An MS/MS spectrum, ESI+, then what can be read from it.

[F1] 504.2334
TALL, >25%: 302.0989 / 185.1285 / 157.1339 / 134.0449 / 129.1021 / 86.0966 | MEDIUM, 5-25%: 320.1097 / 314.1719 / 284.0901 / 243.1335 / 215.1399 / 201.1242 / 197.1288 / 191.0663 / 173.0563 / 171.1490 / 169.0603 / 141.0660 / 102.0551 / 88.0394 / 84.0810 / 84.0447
Small ions: 173.0563 C6H9N2O4+, 169.0603 C7H9N2O3+, 157.1339 C8H17N2O+, 141.0660 C6H9N2O2+, 102.0551 C4H8NO2+, 88.0394 C3H6NO2+, 86.0966 C5H12N+, 84.0810 C5H10N+, 84.0447 C4H6NO+. RT = 0.6 min

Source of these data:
Organism or sample type: Bacillus subtilis
Mass spectrometer: Q Exactive
Title: Bacillus-Fungus interaction IV
Tags: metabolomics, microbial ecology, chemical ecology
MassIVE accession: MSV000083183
